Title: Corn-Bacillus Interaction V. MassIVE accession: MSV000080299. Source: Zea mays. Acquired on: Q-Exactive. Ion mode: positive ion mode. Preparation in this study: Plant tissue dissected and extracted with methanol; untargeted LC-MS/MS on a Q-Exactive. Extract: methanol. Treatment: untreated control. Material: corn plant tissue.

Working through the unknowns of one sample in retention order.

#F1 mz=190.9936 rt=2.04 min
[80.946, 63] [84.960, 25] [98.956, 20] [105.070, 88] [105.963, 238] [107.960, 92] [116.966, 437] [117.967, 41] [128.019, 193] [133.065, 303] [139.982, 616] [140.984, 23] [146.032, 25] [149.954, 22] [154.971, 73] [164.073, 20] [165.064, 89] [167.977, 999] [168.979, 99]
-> Reads as inorganic or metal-containing ion.

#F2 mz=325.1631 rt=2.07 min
[89.060, 349](C4H9O2+) [97.066, 42](C6H9O+) [101.061, 161](C5H9O2+) [115.076, 328](C6H11O2+) [133.087, 103] [215.111, 29] [263.094, 26] [307.123, 43] [307.156, 125] [325.162, 999](C15H26NaO6+ precursor)
-> Tentative composition C15H26NaO6+.

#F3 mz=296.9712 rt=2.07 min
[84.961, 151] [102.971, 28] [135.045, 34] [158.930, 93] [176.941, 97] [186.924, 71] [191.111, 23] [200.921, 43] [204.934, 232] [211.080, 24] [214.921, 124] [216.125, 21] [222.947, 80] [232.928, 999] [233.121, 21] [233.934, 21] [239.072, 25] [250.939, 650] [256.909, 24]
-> Reads as inorganic or metal-containing ion.

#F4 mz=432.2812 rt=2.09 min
[87.044, 58](C4H7O2+) [89.060, 999](C4H9O2+) [90.063, 44] [107.070, 22] [131.071, 22] [133.086, 764](C6H13O3+) [134.089, 53] [177.112, 224](C8H17O4+) [178.116, 22] [221.139, 40](C10H21O5+) [283.176, 22] [327.201, 23] [371.228, 23] [415.254, 203](C18H39O10+ (NH3 lost)) [416.258, 54]
-> Likely Nonaethylene glycol, OCCOCCOCCOCCOCCOCCOCCOCCOCCO (C18H38O10, [M+NH4]+). Class: Organooxygen compounds.
Structure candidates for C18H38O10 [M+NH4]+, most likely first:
- Nonaethylene glycol, OCCOCCOCCOCCOCCOCCOCCOCCOCCO, p=0.88
- not listed, p=0.12

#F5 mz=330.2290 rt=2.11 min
[76.072, 21] [76.076, 45](C3H10NO+) [81.071, 105](C6H9+) [84.082, 27] [86.097, 28] [89.060, 30] [95.086, 23] [116.107, 999](C6H14NO+) [117.112, 34] [123.117, 229](C9H15+) [124.088, 90] [130.861, 23] [142.125, 45] [165.116, 94] [171.151, 37] [207.128, 121] [241.089, 22] [271.155, 40] [272.158, 23] [296.269, 24] [308.904, 44] [330.228, 480](C17H32NO5+ precursor)
-> Ion C17H32NO5+, likely [M+H]+ of C17H31NO5; structure open. This scan alone may not settle the call.

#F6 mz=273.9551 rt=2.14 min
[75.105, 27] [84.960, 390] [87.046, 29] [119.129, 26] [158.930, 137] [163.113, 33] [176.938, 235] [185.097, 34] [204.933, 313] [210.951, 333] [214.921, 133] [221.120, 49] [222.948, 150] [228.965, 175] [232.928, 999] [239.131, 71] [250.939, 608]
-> Reads as inorganic or metal-containing ion.

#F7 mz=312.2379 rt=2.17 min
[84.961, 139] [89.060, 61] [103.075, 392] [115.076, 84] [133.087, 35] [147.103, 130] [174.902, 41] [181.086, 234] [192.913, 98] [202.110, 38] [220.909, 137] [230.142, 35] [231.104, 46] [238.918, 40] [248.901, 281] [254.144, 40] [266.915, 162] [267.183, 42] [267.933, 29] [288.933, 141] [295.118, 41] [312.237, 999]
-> Tentative composition C14H34NO6+. This spectrum alone may not be enough to confirm it.

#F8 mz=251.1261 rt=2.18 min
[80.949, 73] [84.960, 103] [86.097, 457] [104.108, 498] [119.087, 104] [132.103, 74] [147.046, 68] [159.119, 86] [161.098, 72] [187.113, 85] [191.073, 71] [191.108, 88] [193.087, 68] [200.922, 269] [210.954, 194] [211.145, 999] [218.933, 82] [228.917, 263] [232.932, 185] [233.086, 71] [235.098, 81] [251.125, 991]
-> Fragments with one fitting formula: 86.097 C5H12N+. Possible markers: 86.097 (leucine or isoleucine immonium).

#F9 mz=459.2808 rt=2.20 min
[87.045, 42](C4H7O2+) [89.060, 999](C4H9O2+) [103.040, 139](C4H7O3+) [109.029, 21] [133.086, 604](C6H13O3+) [134.091, 40] [140.069, 23] [177.114, 105] [216.125, 87] [228.918, 24] [295.313, 21] [324.896, 26]
-> Likely decaethylene glycol, OCCOCCOCCOCCOCCOCCOCCOCCOCCOCCO (C20H42O11, [M+H]+). Class: Organooxygen compounds.
Structure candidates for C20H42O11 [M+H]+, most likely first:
- decaethylene glycol, OCCOCCOCCOCCOCCOCCOCCOCCOCCOCCO, p=0.89
- not listed, p=0.11

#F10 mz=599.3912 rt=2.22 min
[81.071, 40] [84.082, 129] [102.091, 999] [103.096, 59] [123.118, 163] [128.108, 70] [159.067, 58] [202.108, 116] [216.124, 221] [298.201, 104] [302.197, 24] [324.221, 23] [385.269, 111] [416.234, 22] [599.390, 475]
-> Tentative formulas, best first: C31H55N2O9+, score 0.14. Fragments with one fitting formula: 102.091 C5H12NO+.

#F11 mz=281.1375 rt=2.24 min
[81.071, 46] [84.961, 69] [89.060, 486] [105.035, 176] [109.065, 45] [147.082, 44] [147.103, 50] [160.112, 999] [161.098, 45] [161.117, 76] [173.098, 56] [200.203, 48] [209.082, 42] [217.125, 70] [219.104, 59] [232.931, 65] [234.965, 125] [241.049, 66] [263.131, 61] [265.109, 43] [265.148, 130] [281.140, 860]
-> Tentative composition C15H21O5+. This scan alone may not settle the call.

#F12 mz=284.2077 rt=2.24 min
[83.050, 66](C5H7O+) [86.061, 35] [87.045, 35] [89.060, 69](C4H9O2+) [93.071, 37] [103.075, 999](C5H11O2+) [109.102, 36] [111.045, 78](C6H7O2+) [121.066, 149] [129.056, 110](C6H9O3+) [133.087, 33] [147.067, 38] [147.103, 345] [165.078, 48] [197.015, 272] [215.026, 64] [221.120, 65] [249.115, 40] [251.130, 39] [253.267, 32] [267.128, 44] [267.183, 51]
-> Ion formula C12H30NO6+; adduct and structure open. Class: Organooxygen compounds. This scan alone may not settle the call.

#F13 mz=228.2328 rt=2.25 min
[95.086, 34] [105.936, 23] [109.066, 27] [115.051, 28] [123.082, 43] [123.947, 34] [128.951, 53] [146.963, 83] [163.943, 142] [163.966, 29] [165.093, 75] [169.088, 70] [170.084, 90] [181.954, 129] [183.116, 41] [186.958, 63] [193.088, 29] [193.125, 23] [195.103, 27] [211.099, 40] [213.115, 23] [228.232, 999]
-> Tentative composition C14H30NO+.

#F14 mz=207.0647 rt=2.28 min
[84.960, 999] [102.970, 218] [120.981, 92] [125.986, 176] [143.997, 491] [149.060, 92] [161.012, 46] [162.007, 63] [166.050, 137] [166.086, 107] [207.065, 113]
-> Reads as calcium adduct ion (CaC5H15N2O4+).

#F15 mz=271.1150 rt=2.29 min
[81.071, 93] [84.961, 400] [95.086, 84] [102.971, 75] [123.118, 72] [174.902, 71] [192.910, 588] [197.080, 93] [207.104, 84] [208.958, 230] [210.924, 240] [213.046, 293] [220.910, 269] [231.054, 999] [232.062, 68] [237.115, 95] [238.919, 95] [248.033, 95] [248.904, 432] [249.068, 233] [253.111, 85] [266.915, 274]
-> Reads as inorganic or metal-containing ion. This scan alone may not settle the call.

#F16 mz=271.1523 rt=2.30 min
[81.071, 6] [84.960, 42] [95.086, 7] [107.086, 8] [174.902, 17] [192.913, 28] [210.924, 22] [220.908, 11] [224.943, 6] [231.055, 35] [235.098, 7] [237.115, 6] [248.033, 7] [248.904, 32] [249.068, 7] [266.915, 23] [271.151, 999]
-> Reads as inorganic or metal-containing ion. This scan alone may not settle the call.

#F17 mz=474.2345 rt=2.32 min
[81.071, 110](C6H9+) [84.082, 100](C5H10N+) [87.045, 24] [89.061, 78](C4H9O2+) [99.045, 94](C5H7O2+) [102.092, 93](C5H12NO+) [115.040, 31] [123.117, 265](C9H15+) [133.087, 27] [140.069, 32] [159.068, 123](C10H9NO+•) [203.058, 191](C11H9NO3+•) [216.123, 536](C10H18NO4+) [217.130, 95] [220.084, 25] [239.133, 23] [260.088, 47] [260.113, 999](C11H18NO6+) [261.120, 104] [383.146, 24] [459.289, 24] [474.233, 477](C22H36NO10+ precursor)
-> Tentative composition C22H36NO10+.

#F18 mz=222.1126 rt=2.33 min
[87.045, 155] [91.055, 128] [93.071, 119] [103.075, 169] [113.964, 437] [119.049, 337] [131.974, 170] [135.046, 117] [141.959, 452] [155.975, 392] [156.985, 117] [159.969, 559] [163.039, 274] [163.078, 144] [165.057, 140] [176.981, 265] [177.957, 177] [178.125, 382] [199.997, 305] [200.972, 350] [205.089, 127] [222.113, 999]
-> Ion formula C12H16NO3+; adduct and structure open. This scan alone may not settle the call. Some main peaks are unassigned, so the spectrum may be mixed.

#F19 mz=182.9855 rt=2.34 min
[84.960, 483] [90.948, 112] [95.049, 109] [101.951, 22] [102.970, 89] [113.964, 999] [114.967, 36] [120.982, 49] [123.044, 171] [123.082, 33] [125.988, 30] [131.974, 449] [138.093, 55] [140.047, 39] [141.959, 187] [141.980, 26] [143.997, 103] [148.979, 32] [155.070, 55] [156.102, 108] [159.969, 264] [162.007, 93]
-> Reads as inorganic or metal-containing ion.

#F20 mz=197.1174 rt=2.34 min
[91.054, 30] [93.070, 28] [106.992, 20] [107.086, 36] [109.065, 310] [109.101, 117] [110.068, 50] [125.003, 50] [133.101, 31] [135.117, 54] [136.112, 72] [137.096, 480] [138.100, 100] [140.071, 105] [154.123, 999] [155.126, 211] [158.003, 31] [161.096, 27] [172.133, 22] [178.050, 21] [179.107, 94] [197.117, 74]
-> Ion C11H17O3+, likely [M+H]+ of C11H16O3; structure open. Some main peaks are unassigned, so the spectrum may be mixed.

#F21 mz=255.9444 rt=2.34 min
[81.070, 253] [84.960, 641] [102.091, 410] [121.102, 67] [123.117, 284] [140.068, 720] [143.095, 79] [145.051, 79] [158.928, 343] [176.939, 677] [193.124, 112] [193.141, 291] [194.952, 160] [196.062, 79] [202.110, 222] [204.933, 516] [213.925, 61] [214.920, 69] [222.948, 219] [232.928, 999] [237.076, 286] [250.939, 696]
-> Reads as inorganic or metal-containing ion.

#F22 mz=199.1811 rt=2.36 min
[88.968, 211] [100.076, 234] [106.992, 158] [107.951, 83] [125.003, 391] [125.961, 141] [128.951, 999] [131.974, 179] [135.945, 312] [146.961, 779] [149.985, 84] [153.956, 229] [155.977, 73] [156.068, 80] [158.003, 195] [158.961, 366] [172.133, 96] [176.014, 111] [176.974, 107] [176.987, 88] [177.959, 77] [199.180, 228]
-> Tentative composition C11H23N2O+. This spectrum alone may not be enough to confirm it. Some main peaks are unassigned, so the spectrum may be mixed.
